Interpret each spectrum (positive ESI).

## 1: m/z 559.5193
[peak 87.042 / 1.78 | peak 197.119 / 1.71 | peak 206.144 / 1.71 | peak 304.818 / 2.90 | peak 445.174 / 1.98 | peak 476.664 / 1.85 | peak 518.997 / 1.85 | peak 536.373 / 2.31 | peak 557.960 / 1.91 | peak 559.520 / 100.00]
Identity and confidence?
The ion is C34H68N2NaO2+. Another ion of the same compound would help confirm this. Eluted at 696 s.

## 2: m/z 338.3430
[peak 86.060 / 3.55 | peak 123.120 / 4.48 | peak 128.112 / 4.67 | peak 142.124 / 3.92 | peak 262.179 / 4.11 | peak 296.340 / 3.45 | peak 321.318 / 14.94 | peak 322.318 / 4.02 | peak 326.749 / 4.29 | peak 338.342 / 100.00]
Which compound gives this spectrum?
The ion is C22H44NO+. A better scan would help confirm this. Eluted at 708 s.

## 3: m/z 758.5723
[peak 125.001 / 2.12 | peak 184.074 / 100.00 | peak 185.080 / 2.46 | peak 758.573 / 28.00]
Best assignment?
Tentatively the lipid PC 34:2 (C42H80NO8P, [M+H]+). Eluted at 654 s.
Fragment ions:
  184.074 C5H15NO4P+
  758.573 C42H81NO8P+ (precursor)

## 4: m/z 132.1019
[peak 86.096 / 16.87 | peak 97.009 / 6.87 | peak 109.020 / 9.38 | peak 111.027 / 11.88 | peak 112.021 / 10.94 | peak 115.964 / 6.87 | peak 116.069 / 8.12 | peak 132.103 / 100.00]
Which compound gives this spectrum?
Likely formula C6H13NO2 ([M+H]+, ion C6H14NO2+). Eluted at 715 s.

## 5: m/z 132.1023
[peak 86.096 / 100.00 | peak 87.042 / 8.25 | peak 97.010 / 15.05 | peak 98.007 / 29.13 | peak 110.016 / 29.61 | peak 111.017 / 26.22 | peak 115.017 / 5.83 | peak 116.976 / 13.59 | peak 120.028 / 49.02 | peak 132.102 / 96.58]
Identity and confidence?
Best ion formula, uncertain: C6H14NO2+. A better scan would help confirm this. Eluted at 700 s.

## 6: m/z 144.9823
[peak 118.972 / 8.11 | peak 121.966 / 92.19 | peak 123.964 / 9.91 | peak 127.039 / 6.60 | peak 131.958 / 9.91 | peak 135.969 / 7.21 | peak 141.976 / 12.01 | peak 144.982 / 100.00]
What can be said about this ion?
Reads as inorganic or metal-containing ion. Eluted at 660 s.

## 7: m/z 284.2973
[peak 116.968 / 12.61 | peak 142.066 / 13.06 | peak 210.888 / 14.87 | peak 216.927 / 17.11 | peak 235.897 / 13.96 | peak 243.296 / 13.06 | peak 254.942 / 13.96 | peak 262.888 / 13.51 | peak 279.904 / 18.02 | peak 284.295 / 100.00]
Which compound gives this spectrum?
Best ion formula, uncertain: C18H38NO+. A better scan would help confirm this. Much of the strong signal is not assigned to this ion. Eluted at 702 s.

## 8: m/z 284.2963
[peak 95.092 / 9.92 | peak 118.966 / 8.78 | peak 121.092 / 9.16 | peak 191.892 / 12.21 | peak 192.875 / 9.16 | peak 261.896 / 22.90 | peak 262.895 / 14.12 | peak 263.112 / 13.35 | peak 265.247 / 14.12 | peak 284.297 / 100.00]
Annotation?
Best ion formula, uncertain: C18H38NO+. A better scan would help confirm this. Eluted at 660 s.

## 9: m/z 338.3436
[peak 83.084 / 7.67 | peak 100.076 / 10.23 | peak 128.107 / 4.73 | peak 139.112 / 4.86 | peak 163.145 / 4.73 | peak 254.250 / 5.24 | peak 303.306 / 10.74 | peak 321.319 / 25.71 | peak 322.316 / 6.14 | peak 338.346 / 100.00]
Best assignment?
Losses from the precursor: NH3 to 321.319, H2O + NH3 to 303.306. By mass alone: 83.084 C6H11+. Eluted at 705 s.

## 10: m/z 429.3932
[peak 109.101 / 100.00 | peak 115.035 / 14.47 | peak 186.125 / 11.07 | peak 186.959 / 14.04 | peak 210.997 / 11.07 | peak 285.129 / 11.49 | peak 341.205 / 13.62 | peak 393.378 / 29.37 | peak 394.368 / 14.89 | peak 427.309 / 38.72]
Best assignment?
Best ion formula, uncertain: C26H53O4+. Eluted at 711 s.

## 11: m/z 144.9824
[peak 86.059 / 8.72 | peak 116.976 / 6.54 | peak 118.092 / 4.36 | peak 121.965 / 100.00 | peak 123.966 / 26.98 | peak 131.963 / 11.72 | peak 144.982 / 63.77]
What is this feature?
Reads as inorganic or metal-containing ion. Eluted at 693 s.

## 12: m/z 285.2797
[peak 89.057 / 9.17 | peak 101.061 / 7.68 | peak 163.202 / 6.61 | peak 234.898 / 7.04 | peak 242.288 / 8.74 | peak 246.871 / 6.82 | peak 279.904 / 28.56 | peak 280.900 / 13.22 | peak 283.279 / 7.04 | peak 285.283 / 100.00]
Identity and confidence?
By mass alone: 101.061 C5H9O2+. Eluted at 690 s.

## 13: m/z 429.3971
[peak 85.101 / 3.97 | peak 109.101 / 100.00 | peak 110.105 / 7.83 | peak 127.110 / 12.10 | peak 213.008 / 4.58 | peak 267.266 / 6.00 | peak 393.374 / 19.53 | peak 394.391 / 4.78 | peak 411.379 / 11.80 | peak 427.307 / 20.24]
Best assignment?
Best ion formula, uncertain: C26H53O4+. A better scan would help confirm this. Eluted at 709 s.
Fragment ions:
  109.101 C8H13+
  393.374 C26H49O2+ (2 H2O lost)

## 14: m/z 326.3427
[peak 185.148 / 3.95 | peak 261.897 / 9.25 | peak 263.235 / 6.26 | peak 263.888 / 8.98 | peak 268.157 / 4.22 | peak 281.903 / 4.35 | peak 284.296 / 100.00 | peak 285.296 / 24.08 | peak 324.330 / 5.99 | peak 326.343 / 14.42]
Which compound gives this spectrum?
Best ion formula, uncertain: C21H44NO+. Eluted at 714 s.
Fragment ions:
  284.296 C18H38NO+ (C3H6 lost)
  326.343 C21H44NO+ (precursor)

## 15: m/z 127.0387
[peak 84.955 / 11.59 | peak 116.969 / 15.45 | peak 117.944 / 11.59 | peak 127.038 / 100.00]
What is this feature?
Best ion formula, uncertain: C6H7O3+. Eluted at 671 s.

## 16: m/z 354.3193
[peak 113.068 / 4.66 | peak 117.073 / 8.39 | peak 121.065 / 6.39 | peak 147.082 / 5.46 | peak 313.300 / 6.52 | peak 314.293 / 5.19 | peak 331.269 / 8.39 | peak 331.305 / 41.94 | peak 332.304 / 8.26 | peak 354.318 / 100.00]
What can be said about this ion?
Not annotated. Eluted at 696 s.

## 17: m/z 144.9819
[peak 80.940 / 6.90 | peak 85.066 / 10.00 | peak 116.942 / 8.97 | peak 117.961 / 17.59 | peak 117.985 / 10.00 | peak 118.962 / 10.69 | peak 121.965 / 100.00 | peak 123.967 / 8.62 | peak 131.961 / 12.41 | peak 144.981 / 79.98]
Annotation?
Reads as inorganic or metal-containing ion. Eluted at 659 s.

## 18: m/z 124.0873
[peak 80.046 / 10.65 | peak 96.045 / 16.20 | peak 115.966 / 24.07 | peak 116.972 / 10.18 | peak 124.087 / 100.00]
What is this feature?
Best ion formula, uncertain: C6H10N3+. A better scan would help confirm this. Eluted at 675 s.

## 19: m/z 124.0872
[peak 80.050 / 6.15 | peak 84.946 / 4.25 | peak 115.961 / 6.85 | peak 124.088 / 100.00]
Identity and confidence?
Likely formula C6H9N3 ([M+H]+, ion C6H10N3+). Eluted at 712 s.

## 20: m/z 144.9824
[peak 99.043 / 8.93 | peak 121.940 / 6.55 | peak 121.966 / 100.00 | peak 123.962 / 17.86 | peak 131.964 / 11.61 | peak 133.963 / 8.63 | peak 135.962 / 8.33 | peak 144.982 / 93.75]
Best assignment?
Reads as inorganic or metal-containing ion. Eluted at 692 s.

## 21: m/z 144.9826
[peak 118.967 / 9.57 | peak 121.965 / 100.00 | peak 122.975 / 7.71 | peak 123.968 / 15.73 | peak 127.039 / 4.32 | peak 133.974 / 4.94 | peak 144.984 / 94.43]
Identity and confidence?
Reads as inorganic or metal-containing ion. Eluted at 658 s.

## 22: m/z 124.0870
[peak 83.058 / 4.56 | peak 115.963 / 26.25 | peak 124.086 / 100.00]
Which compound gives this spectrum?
Best ion formula, uncertain: C6H10N3+. A better scan would help confirm this. Eluted at 658 s.

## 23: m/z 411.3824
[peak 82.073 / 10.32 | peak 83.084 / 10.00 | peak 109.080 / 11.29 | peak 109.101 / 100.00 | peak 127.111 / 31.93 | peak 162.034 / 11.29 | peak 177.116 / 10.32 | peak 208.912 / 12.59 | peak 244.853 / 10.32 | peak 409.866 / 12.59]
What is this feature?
Best ion formula, uncertain: C26H51O3+. Eluted at 708 s.

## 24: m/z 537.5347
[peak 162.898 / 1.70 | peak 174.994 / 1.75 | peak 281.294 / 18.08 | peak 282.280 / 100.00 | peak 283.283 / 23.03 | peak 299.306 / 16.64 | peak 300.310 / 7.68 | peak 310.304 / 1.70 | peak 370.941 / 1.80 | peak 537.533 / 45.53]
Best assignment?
Likely formula C34H68N2O2 ([M+H]+, ion C34H69N2O2+). A better scan would help confirm this. Eluted at 697 s.
Fragment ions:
  281.294 C18H37N2+
  282.280 C18H36NO+
  299.306 C18H39N2O+
  537.533 C34H69N2O2+ (precursor)
Chance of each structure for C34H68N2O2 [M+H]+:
  N-[2-(hexadecanoylamino)ethyl]hexadecanamide, CCCCCCCCCCCCCCCC(=O)NCCNC(=O)CCCCCCCCCCCCCCC 0.27
  2-hexyl-N-[2-(2-hexyldecanoylamino)ethyl]decanamide, CCCCCCCCC(CCCCCC)C(=O)NCCNC(=O)C(CCCCCC)CCCCCCCC 0.03
  not listed 0.70

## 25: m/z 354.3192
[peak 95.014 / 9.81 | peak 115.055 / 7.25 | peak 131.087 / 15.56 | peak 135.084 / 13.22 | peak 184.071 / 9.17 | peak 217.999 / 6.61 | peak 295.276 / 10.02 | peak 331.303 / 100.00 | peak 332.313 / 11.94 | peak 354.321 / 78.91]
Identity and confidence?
By mass alone: 115.055 C9H7+, 95.014 C5H3O2+. Eluted at 662 s.

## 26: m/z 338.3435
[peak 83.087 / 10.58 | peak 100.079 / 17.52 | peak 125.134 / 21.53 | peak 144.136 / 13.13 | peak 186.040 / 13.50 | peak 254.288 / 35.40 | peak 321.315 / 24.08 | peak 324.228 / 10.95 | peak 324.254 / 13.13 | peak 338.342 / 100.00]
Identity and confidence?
The ion is C22H44NO+. A better scan would help confirm this. Eluted at 710 s.

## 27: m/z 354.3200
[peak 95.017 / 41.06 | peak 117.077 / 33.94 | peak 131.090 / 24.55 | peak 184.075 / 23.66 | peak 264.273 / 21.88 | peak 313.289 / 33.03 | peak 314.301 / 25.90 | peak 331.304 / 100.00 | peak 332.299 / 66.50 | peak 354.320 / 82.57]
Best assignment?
Not annotated. Eluted at 661 s.

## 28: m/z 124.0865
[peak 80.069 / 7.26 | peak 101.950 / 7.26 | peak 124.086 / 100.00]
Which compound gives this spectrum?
The ion is C6H10N3+. A better scan would help confirm this. Eluted at 680 s.

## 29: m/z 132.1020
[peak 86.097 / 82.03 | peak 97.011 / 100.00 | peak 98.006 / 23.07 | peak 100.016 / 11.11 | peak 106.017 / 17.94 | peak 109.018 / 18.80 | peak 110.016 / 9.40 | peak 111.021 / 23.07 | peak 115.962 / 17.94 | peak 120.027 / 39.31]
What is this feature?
Losses from the precursor: CH2O2 to 86.097. By mass alone: 86.097 C5H12N+. Eluted at 679 s.

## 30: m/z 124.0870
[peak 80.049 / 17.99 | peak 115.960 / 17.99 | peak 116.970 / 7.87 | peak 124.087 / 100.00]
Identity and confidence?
Likely formula C6H9N3 ([M+H]+, ion C6H10N3+). Eluted at 673 s.

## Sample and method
Organism or sample type: Mus musculus
Mass spectrometer: Bruker impact HD (Q-TOF)
Preparation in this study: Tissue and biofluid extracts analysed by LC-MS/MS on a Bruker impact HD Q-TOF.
Material: maternal liver
Time: embryonic day 17.5
Treatment: poly(I:C) (maternal immune stimulation)
Title: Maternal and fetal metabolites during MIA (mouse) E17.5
